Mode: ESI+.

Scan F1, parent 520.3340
strong (>30%): 520.3357 [C22H50NO12+ precursor] 503.3070 [C22H47O12+ (loss of NH3)]
medium (5-30%): 133.0869 [C6H13O3+] 89.0591 [C4H9O2+] 177.1160 518.2319 504.3108 116.0720 505.3044 167.0753 145.0682 295.2190 504.1925 221.0968 [C16H13O+] 268.1131 350.2155 517.2474 137.0655 426.2040 434.1982 166.0634 419.1788
-> Tentative composition C22H50NO12+. (p = 0.75). Eluted at 169 s.

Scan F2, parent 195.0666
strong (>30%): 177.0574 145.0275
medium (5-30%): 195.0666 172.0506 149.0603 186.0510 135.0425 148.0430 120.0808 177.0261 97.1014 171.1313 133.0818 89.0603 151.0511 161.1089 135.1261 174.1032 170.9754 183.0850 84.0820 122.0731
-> Losses from the precursor: H2O to 177.0574, CH2O2 to 149.0603. Small ions: 89.0603 C4H9O2+. Eluted at 170 s.

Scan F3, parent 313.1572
strong (>30%): 120.0809 [C8H10N+]
medium (5-30%): 265.2572 156.0776 188.0744 299.8441 311.2079 166.0905 277.1392 107.0505 [C7H7O+] 266.2602 295.1982 244.1356 [C15H18NO2+ (loss of C3H3NO)] 165.1064 297.1369 270.1059 279.1650 147.1237 208.0987 [C11H14NO3+] 199.0714 236.0219 311.1648 133.0963 [C5H13N2O2+]
-> Ion C18H21N2O3+, likely [M+H]+ of C18H20N2O3; structure open. This scan alone may not settle the call. (p = 0.90). Eluted at 171 s.
Candidates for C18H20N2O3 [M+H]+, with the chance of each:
  Phe-Phe, NC(Cc1ccccc1)C(=O)NC(Cc1ccccc1)C(=O)O, p=0.32
  not listed, p=0.68

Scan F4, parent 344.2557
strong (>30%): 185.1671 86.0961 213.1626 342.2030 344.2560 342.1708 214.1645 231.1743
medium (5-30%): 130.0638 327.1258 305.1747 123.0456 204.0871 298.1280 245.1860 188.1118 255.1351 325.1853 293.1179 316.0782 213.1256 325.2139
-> Composition C17H34N3O4+; not identified further. This scan alone may not settle the call. Eluted at 171 s.

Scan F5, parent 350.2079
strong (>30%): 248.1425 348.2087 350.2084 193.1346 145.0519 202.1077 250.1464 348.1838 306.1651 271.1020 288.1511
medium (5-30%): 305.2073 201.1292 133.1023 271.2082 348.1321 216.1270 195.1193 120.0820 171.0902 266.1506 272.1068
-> Composition C18H28N3O4+; not identified further. This scan alone may not settle the call. Eluted at 171 s.

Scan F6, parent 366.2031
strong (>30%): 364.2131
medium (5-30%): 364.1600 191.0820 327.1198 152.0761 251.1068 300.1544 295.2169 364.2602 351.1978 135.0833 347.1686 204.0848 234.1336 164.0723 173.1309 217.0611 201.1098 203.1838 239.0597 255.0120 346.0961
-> Tentative composition C18H28N3O5+. This scan alone may not settle the call. Some main peaks are unassigned, so the spectrum may be mixed. Eluted at 172 s.

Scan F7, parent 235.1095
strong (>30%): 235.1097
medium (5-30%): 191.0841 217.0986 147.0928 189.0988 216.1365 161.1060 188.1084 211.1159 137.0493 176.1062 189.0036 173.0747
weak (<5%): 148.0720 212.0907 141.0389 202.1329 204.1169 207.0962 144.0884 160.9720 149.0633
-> Tentative composition C12H15N2O3+. Eluted at 172 s.

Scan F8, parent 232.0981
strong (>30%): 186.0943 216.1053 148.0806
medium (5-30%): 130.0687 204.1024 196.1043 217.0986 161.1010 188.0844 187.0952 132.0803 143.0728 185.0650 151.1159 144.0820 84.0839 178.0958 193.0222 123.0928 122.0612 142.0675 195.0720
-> Composition C13H14NO3+; not identified further. This scan alone may not settle the call. Some main peaks are unassigned, so the spectrum may be mixed. Eluted at 173 s.

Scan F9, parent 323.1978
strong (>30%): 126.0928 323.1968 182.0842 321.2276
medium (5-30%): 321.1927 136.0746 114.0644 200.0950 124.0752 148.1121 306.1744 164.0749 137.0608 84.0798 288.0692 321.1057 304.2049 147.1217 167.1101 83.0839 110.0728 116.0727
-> Small ions: 126.0928 C7H12NO+, 84.0798 C5H10N+. Often a marker: 84.0798 (lysine or pipecolate immonium); isomers are possible. Eluted at 173 s.

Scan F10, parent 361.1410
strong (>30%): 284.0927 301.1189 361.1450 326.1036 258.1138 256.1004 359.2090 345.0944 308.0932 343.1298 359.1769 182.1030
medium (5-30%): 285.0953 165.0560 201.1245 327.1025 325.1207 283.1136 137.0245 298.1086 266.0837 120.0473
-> Losses from the precursor: H2O to 343.1298, H2O + NH3 to 326.1036, 2 H2O to 325.1207, C2H4O2 to 301.1189. Eluted at 174 s.

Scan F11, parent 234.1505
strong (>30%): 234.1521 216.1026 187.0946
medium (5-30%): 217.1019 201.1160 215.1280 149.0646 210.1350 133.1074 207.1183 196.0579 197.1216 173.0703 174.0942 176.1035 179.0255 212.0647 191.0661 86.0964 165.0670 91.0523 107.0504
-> Small ions: 86.0964 C5H12N+. Often a marker: 86.0964 (leucine or isoleucine immonium); isomers are possible. Eluted at 175 s.

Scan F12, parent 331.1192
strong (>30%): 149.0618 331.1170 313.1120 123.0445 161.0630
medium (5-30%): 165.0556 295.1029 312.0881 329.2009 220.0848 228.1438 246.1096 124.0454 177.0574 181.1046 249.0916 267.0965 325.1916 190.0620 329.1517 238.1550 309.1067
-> Ion C18H19O6+, likely [M+H]+ of C18H18O6; structure open. Some main peaks are unassigned, so the spectrum may be mixed. Eluted at 176 s.

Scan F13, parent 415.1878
strong (>30%): 253.1561 [C13H21N2O3+] 415.1896 [C22H27N2O6+ precursor] 163.0403 [C9H7O3+]
medium (5-30%): 236.1284 [C13H18NO3+] 413.2523 254.1662 413.2014 145.0311 413.1339 164.0465 123.0471 377.1692 [C19H25N2O6+ (loss of C3H2)] 413.2970 116.0751 237.1307 165.0561 [C9H9O3+] 186.0914 [C12H12NO+] 248.1083 [C17H14NO+] 215.0957 251.1375 336.1155 362.1811
-> Ion C22H27N2O6+, likely [M+H]+ of C22H26N2O6; structure open. (p = 0.75). Eluted at 176 s.
Candidates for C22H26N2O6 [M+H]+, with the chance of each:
  O=C(C=Cc1ccc(O)c(O)c1)NCCCCNC(=O)CCc1ccc(O)c(O)c1 (in silico), p=0.16
  not listed, p=0.84

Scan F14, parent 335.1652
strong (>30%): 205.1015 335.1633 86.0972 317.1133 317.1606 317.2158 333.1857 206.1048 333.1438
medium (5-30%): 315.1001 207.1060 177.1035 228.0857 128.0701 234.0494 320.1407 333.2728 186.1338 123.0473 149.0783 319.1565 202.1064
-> Small ions: 86.0972 C5H12N+. Often a marker: 86.0972 (leucine or isoleucine immonium); isomers are possible. Eluted at 178 s.

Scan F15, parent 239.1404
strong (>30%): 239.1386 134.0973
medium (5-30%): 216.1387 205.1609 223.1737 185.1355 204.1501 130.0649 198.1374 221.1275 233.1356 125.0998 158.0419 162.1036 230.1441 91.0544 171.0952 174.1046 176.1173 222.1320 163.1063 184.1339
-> Tentative composition C12H19N2O3+. This scan alone may not settle the call. Eluted at 180 s.

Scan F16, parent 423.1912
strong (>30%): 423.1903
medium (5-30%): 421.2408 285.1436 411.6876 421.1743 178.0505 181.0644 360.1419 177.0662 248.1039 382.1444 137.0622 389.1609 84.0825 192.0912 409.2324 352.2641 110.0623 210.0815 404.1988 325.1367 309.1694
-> Composition C22H28N2NaO5+; not identified further. This ion alone may not settle the call. Eluted at 180 s.

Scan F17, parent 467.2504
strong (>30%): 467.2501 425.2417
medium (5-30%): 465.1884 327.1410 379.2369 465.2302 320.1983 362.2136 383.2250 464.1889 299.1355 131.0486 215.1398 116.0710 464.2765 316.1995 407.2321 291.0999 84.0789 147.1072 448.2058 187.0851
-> Losses from the precursor: C2H2O to 425.2417, C2H4O2 to 407.2321. Small ions: 116.0710 C5H10NO2+. Eluted at 180 s.

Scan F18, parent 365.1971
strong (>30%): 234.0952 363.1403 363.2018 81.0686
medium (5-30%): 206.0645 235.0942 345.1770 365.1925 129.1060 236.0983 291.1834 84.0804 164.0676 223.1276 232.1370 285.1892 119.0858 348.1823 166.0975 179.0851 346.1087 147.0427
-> Small ions: 119.0858 C9H11+, 84.0804 C5H10N+. Often a marker: 84.0804 (lysine or pipecolate immonium); isomers are possible. Eluted at 184 s.

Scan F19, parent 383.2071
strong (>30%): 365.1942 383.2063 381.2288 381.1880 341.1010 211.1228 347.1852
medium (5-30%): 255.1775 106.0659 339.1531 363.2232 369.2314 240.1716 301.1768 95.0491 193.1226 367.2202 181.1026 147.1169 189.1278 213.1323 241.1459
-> Tentative composition C20H31O7+. This ion alone may not settle the call. Eluted at 185 s.

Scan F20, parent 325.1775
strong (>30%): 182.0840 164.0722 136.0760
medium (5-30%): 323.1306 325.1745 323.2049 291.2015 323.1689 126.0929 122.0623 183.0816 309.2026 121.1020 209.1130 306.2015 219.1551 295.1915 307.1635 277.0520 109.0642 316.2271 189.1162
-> Tentative composition C16H25N2O5+. This ion alone may not settle the call. Eluted at 186 s.

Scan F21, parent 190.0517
strong (>30%): 190.0516 [C10H8NO3+ precursor] 162.0565 [C9H8NO2+ (loss of CO)]
medium (5-30%): 144.0453 [C9H6NO+ (loss of CH2O2)] 172.0419 170.0221 167.9438 169.1156 109.0837 161.0647
weak (<5%): 98.9762 160.0517 164.0572 146.0616 [C9H8NO+ (loss of CO2)] 150.0938 140.9852 133.0569 145.0483 188.0353 184.0421
-> Ion C10H8NO3+, likely [M+H]+ of C10H7NO3; structure open. This scan alone may not settle the call. (p = 0.84). Eluted at 186 s.
Candidates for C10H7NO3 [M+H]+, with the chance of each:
  Kynurenic acid, O=C(O)c1cc(=O)c2ccccc2[nH]1, p=0.25
  8-hydroxy-2-quinolinecarboxylic acid, O=C(O)c1ccc2cccc(O)c2n1, p=0.07
  not listed, p=0.68

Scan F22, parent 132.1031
strong (>30%): 132.1018 [C6H14NO2+ precursor] 86.0958 [C5H12N+ (loss of CH2O2)]
medium (5-30%): 87.0969 99.0031 86.0749
weak (<5%): 113.9652 126.9772
-> [M+H]+ of C6H13NO2; a weak lead is Leucine, CC(C)CC(N)C(=O)O or something close to it. This scan alone may not settle the call. (p = 0.56). Eluted at 187 s.
Candidates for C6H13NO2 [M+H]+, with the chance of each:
  Leucine, CC(C)CC(N)C(=O)O, p=0.56
  Isoleucine, CCC(C)C(N)C(=O)O, p=0.06
  not listed, p=0.38

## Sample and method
Organism or sample type: Mus musculus
Instrument: maXis
Preparation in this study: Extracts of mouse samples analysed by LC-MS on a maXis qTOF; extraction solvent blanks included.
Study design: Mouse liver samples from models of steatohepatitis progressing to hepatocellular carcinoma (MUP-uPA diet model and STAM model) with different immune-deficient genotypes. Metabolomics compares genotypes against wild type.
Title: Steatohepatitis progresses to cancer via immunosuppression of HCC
